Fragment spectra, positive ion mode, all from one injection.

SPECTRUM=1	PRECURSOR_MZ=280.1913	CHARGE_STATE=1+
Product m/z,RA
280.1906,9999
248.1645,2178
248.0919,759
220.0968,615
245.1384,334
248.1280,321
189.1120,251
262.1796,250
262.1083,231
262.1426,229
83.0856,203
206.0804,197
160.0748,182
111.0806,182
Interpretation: Ion formula probably C16H26NO3+. RT 4.9 min.

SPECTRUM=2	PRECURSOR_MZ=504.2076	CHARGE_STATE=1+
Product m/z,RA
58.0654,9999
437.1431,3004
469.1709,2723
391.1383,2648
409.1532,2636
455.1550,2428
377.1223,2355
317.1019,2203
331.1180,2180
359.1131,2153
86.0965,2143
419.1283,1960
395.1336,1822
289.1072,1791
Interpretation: Ion formula probably C22H34NO12+. Another ion of the same compound would help confirm this. RT 5.3 min.

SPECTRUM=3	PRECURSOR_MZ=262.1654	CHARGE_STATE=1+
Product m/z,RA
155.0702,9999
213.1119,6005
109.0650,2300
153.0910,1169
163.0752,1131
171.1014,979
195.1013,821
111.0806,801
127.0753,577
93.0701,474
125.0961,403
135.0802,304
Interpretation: Likely formula C12H20O5 ([M+NH4]+, ion C12H24NO5+). RT 5.9 min.

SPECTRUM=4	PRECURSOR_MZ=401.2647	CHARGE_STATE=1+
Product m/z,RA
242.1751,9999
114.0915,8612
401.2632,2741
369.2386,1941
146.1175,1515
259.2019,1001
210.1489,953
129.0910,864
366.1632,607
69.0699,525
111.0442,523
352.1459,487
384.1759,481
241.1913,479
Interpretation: Tentatively COC(=O)CCCCCNC(=O)CCCCC(=O)NCCCCCC(=O)OC or a related isomer (C20H36N2O6, [M+H]+). RT 5.7 min.

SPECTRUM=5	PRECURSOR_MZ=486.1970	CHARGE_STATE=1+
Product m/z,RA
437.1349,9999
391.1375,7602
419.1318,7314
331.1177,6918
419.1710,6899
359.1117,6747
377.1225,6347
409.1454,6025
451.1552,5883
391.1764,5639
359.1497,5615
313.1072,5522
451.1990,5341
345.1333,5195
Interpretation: Ion formula probably C22H32NO11+. RT 6.0 min.

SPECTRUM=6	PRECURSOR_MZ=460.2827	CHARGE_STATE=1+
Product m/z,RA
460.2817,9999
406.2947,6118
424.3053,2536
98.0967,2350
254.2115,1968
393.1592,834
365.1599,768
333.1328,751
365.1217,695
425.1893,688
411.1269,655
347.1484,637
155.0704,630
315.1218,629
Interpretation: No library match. Formula: undetermined. Mass differences fit HCl to 424.3053. Fragments with one fitting formula: 155.0704 C8H11O3+, 98.0967 C6H12N+. RT 5.9 min.

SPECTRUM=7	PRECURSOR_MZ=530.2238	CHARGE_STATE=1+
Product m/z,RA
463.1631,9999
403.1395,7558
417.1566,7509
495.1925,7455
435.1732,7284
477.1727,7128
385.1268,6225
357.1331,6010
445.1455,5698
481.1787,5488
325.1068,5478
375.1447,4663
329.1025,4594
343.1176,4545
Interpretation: Ion formula probably C24H36NO12+. RT 5.4 min.

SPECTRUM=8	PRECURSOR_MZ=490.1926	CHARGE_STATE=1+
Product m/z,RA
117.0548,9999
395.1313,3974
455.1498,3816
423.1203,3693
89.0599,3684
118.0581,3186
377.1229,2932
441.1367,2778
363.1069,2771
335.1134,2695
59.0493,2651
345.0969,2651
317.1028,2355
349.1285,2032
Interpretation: Ion formula probably C21H32NO12+. RT 4.9 min.

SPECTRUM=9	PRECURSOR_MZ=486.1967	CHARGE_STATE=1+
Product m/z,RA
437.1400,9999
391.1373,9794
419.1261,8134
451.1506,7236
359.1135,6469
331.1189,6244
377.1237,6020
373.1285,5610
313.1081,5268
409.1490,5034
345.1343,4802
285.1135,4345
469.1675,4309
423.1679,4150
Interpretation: Likely formula C22H28O11 ([M+NH4]+, ion C22H32NO11+). RT 5.5 min.

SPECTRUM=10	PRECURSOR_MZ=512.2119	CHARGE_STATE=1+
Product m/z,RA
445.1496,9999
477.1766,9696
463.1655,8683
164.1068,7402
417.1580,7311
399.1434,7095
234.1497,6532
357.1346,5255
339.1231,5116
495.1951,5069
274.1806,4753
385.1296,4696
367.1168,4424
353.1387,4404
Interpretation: Ion formula probably C24H34NO11+. This scan alone may not settle the call. RT 5.3 min.

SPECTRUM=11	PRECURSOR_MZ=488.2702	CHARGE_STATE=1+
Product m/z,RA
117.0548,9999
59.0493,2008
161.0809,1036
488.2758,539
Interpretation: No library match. Ranked ion formulas (unconfirmed): C20H42NO12+, score 0.46. Fragments with one fitting formula: 117.0548 C5H9O3+, 59.0493 C3H7O+. RT 4.9 min.

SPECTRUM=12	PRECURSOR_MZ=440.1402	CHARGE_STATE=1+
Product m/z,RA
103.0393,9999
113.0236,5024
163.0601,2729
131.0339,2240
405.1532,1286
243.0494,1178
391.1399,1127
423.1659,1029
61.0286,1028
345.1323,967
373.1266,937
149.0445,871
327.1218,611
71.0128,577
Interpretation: Likely formula C16H22O13 ([M+NH4]+, ion C16H26NO13+). RT 5.2 min.

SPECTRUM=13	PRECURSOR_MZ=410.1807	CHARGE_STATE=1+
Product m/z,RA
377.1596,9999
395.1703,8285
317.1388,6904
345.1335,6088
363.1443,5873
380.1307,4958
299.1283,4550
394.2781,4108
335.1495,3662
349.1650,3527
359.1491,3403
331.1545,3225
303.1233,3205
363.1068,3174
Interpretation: Ion formula probably C20H28NO8+. This scan alone may not settle the call. RT 5.5 min.

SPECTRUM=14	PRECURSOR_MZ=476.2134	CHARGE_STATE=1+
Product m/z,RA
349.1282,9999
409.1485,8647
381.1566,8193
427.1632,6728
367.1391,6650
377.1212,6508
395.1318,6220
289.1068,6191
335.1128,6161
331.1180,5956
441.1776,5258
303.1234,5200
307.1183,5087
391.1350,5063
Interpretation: Ion formula probably C21H34NO11+. Another ion of the same compound would help confirm this. RT 6.0 min.

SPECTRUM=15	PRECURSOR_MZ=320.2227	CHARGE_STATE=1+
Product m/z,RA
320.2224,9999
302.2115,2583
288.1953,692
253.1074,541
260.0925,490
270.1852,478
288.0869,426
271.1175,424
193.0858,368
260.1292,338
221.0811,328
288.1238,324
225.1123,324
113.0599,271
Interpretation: [M+H]+ of C19H29NO3; best candidate, uncertain: Dihydrotetrabenazine, COc1cc2c(cc1OC)C1CC(O)C(CC(C)C)CN1CC2. Likely class: Tetrahydroisoquinolines. RT 5.4 min.
Chance of each structure for C19H29NO3 [M+H]+: Dihydrotetrabenazine, COc1cc2c(cc1OC)C1CC(O)C(CC(C)C)CN1CC2, p=56%; other, p=44%

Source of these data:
Listed for the study as a whole: environmental samples, Synechococcus
Instrument: Q Exactive
Method: positive mode, Q Exactive, MS2 DDA
Material: marine DOM extract with 45 ug/mL algae extract added
Dataset: DOM LCMS Interlab Ring Trial - Lab 2
